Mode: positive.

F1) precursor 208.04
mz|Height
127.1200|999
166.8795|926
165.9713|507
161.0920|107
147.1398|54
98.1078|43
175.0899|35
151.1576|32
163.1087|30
Reads as inorganic or metal-containing ion. A better scan would help confirm this. Estimated probability 0.78. RT 1505 s.

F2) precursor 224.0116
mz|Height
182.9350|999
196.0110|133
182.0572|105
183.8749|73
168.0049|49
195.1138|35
Reads as inorganic or metal-containing ion. A better scan would help confirm this. Estimated probability 0.62. RT 1509 s.

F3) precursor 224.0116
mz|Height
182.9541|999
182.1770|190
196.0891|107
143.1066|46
Reads as inorganic or metal-containing ion. A better scan would help confirm this. Estimated probability 0.69. RT 1516 s.

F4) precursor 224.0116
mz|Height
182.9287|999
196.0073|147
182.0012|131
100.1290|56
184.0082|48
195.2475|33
Reads as inorganic or metal-containing ion. A better scan would help confirm this. Estimated probability 0.68. RT 1517 s.

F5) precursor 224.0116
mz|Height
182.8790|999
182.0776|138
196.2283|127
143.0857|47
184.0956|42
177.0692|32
Reads as inorganic or metal-containing ion. A better scan would help confirm this. Estimated probability 0.56. RT 1519 s.

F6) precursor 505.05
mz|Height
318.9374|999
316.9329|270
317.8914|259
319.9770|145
Reads as inorganic or metal-containing ion. Estimated probability 0.65. RT 1567 s.

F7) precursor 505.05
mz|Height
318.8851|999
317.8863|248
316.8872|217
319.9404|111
Reads as inorganic or metal-containing ion. Estimated probability 0.65. RT 1574 s.

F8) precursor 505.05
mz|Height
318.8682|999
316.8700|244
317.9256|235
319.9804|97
Reads as inorganic or metal-containing ion. Estimated probability 0.80. RT 1578 s.

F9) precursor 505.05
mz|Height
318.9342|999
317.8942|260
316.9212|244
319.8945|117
Reads as inorganic or metal-containing ion. A better scan would help confirm this. Estimated probability 0.78. RT 1583 s.

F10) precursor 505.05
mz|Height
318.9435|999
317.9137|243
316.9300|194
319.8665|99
Reads as inorganic or metal-containing ion. Estimated probability 0.65. RT 1584 s.

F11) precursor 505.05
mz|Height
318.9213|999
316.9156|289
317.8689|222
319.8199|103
Reads as inorganic or metal-containing ion. Estimated probability 0.80. RT 1586 s.

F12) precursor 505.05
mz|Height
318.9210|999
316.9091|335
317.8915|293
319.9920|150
Reads as inorganic or metal-containing ion. Estimated probability 0.65. RT 1587 s.

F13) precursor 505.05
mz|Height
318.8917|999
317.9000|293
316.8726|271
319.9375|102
Reads as inorganic or metal-containing ion. Estimated probability 0.65. RT 1588 s.

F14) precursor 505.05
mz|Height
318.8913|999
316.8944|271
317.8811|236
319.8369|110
Reads as inorganic or metal-containing ion. Estimated probability 0.65. RT 1595 s.

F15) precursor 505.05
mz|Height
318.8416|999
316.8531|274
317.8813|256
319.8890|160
Reads as inorganic or metal-containing ion. Estimated probability 0.65. RT 1596 s.

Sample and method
Organism or sample type: Thalassiosira pseudonana
Acquired on: Thermo Scientific LTQ FT Ultra
Preparation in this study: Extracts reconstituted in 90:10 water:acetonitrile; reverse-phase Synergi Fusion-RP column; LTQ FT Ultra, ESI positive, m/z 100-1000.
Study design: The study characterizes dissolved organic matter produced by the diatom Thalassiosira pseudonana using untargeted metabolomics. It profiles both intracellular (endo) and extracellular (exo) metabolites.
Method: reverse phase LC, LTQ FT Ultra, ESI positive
Extract: 90:10 water:acetonitrile
Study: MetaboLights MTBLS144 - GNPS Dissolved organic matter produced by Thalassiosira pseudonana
